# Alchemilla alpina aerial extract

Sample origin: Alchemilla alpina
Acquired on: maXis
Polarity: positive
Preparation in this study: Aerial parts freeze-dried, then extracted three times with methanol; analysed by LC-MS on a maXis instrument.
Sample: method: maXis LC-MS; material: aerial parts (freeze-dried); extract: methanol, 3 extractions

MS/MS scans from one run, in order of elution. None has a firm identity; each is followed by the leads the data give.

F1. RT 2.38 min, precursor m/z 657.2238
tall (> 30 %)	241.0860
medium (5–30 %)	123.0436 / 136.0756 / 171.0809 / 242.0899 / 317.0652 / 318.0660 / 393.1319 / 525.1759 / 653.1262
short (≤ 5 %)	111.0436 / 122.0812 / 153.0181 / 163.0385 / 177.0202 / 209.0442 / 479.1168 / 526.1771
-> Ranked ion formulas (unconfirmed): C32H37N2O13+, score 0.19. Fragments with one fitting formula: 136.0756 C8H10NO+.

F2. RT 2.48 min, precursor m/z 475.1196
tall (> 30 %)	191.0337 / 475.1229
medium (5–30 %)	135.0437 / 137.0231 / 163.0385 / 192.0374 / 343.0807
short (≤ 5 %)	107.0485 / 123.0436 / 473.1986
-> Best ion formula, uncertain: C23H23O11+. (p = 0.86).
Peaks: 475.1229 = precursor; 343.0807 = C18H15O7+; 191.0337 = C10H7O4+; 163.0385 = C9H7O3+; 137.0231 = C7H5O3+; 135.0437 = C8H7O2+

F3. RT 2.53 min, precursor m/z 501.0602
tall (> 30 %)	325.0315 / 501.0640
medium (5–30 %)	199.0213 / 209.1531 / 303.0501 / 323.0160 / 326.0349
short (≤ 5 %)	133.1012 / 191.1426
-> Likely Quercetin-3-O-glucuronide, O=C(O)C1OC(Oc2c(-c3ccc(O)c(O)c3)oc3cc(O)cc(O)c3c2=O)C(O)C(O)C1O or a close isomer (C21H18O13, [M+Na]+). Class: Flavonoids. (p = 0.72).
Peaks: 501.0640 = precursor; 325.0315 = C15H10NaO7+; 323.0160 = C15H8NaO7+; 303.0501 = C15H11O7+; 199.0213 = C6H8NaO6+

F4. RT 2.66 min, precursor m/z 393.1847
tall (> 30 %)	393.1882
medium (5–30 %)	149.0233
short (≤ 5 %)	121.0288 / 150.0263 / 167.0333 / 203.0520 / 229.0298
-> No annotation.

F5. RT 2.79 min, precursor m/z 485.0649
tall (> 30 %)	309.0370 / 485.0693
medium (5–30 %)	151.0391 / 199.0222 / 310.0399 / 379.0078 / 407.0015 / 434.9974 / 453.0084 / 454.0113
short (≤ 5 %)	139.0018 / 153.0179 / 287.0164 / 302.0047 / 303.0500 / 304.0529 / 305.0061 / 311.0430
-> Ion C21H18NaO12+, likely [M+Na]+ of C21H18O12; structure open. (p = 0.78).
Peaks: 485.0693 = precursor; 309.0370 = C15H10NaO6+; 287.0164 = C12H8NaO7+; 199.0222 = C6H8NaO6+; 153.0179 = C7H5O4+; 151.0391 = C8H7O3+

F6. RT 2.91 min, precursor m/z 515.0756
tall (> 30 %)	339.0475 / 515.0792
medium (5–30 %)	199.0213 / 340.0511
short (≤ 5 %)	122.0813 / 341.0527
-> Ion C22H20NaO13+, likely [M+Na]+ of C22H20O13; structure open. (p = 0.81).
Peaks: 515.0792 = precursor; 339.0475 = C16H12NaO7+; 199.0213 = C6H8NaO6+

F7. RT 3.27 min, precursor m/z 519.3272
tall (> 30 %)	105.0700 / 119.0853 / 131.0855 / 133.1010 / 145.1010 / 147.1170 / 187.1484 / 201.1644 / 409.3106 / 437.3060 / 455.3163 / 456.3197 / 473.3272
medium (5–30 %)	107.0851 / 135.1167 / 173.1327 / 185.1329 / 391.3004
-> [M+H]+ of C30H46O7; a weak lead is CC1(C)CCC2(C(=O)O)CCC3(C)C(=CCC4C5(C)CC(O)C(O)C(C)(C(=O)O)C5CCC43C)C2C1O or something close to it. (p = 0.69).
Peaks: 473.3272 = C29H45O5+; 455.3163 = C29H43O4+; 437.3060 = C29H41O3+; 409.3106 = C28H41O2+; 391.3004 = C28H39O+; 201.1644 = C15H21+; 187.1484 = C14H19+; 185.1329 = C14H17+; 173.1327 = C13H17+; 147.1170 = C11H15+; 145.1010 = C11H13+; 135.1167 = C10H15+; 133.1010 = C10H13+; 131.0855 = C10H11+; 119.0853 = C9H11+; 107.0851 = C8H11+; 105.0700 = C8H9+

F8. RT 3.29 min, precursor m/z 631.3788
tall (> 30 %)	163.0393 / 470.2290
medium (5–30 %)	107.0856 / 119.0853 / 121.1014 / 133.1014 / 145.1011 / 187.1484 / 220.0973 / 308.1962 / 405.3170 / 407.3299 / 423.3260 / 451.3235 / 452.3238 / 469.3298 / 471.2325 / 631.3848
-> Best ion formula, uncertain: C36H55O9+. (p = 0.83).
Peaks: 631.3848 = precursor; 470.2290 = C27H34O7+•; 469.3298 = C30H45O4+; 423.3260 = C29H43O2+; 407.3299 = C29H43O+; 187.1484 = C14H19+; 163.0393 = C9H7O3+; 145.1011 = C11H13+; 133.1014 = C10H13+; 121.1014 = C9H13+; 119.0853 = C9H11+; 107.0856 = C8H11+

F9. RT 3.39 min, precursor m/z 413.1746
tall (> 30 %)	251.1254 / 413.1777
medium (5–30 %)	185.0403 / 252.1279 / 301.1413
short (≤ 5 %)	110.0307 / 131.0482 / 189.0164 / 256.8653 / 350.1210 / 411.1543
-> Ion C18H30NaO9+, likely [M+Na]+ of C18H30O9; structure open. (p = 0.77).
Peaks: 413.1777 = precursor; 251.1254 = C12H20NaO4+; 131.0482 = C9H7O+

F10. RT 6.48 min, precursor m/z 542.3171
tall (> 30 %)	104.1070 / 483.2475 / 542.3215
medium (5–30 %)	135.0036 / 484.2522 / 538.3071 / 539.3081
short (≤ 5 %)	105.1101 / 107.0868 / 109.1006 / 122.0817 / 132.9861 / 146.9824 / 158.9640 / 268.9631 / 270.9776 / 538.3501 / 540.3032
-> Likely the lipid LPC 18:2 (C26H50NO7P, [M+Na]+). (p = 0.76).
Peaks: 542.3215 = precursor; 483.2475 = C23H41NaO7P+; 122.0817 = C4H12NO3+; 104.1070 = C5H14NO+

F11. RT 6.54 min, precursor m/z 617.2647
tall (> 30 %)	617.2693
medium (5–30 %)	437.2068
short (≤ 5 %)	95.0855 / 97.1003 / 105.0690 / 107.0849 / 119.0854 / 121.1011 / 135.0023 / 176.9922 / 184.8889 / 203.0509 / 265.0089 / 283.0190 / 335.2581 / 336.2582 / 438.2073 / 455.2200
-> Losses from the precursor: C6H12O6 to 437.2068. Fragments with one fitting formula: 121.1011 C9H13+, 119.0854 C9H11+, 107.0849 C8H11+, 95.0855 C7H11+.

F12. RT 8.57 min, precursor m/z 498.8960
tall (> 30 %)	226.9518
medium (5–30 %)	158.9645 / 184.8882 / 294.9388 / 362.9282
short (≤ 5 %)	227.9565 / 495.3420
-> Reads as inorganic or metal-containing ion. (p = 0.80)

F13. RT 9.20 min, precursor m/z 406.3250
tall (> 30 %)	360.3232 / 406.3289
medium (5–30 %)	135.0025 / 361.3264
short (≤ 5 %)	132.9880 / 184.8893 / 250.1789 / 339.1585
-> Ranked ion formulas (unconfirmed): C20H44N3O5+, score 0.16. Losses from the precursor: CH2O2 to 360.3232.

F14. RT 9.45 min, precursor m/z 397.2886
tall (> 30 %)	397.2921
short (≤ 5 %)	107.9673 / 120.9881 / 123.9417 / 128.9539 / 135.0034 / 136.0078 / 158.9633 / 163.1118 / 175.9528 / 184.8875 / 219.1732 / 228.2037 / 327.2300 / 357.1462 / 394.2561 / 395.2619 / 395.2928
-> Fragments with one fitting formula: 163.1118 C11H15O+.

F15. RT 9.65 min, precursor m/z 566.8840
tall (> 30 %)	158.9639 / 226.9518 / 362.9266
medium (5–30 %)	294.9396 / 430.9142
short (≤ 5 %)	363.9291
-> Reads as inorganic or metal-containing ion. (p = 0.80)

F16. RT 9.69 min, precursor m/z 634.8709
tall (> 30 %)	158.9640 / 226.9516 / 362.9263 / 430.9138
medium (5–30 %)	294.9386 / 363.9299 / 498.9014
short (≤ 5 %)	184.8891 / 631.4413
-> Reads as inorganic or metal-containing ion. (p = 0.80)

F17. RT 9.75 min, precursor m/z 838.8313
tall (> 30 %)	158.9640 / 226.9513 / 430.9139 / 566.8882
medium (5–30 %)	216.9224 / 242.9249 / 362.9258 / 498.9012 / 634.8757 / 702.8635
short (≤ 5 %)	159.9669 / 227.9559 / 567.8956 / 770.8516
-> Likely salt cluster ion: C12H8O20F6Na11+. (p = 0.89)

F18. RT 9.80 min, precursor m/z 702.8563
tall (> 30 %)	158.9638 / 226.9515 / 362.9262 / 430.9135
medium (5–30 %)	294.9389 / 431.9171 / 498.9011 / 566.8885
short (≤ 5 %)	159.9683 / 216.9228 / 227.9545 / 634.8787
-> Likely salt cluster ion: C10H6O16F6Na9+. (p = 0.91)

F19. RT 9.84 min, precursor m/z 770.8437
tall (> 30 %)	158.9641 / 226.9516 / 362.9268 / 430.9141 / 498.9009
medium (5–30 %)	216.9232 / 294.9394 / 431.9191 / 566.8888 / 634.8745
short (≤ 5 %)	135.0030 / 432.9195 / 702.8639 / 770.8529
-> Likely salt cluster ion: C11H7O18F6Na10+. (p = 0.90)

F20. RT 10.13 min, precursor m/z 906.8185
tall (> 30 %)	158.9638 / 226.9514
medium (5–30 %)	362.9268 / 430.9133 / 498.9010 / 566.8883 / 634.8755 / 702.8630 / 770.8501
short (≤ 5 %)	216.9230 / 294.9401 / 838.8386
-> Likely salt cluster ion: C13H13O26Na14+. (p = 0.90)

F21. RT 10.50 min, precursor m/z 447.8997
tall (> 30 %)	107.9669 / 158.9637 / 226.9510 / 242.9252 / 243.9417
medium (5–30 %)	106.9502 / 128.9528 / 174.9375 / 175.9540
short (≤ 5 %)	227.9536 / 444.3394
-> Reads as inorganic or metal-containing ion. (p = 0.80)

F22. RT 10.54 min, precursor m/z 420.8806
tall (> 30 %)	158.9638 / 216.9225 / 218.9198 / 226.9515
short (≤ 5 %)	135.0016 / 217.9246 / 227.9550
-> Reads as inorganic or metal-containing ion. (p = 0.80)

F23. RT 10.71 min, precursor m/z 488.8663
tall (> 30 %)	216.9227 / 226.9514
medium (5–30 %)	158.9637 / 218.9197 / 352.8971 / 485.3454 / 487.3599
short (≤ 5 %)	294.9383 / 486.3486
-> Reads as inorganic or metal-containing ion. (p = 0.80)

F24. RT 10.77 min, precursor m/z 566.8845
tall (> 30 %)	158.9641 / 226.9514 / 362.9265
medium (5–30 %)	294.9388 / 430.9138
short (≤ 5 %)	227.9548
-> Reads as inorganic or metal-containing ion. (p = 0.80)

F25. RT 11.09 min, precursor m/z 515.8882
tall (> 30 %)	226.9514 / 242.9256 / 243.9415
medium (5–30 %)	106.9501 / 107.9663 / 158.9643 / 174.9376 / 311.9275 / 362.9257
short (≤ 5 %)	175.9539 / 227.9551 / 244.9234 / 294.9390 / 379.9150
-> Reads as inorganic or metal-containing ion. (p = 0.80)

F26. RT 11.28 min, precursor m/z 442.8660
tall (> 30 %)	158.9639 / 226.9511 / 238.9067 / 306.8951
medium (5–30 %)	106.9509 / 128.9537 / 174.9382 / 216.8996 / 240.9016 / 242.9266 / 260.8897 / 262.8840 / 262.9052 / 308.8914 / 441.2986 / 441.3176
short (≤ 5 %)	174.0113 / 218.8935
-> Reads as inorganic or metal-containing ion. (p = 0.80)

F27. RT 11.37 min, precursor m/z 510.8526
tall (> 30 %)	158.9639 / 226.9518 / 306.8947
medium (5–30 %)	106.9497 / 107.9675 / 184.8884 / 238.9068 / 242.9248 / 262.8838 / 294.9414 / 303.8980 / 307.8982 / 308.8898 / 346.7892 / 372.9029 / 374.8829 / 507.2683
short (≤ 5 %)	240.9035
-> Reads as inorganic or metal-containing ion. (p = 0.80)
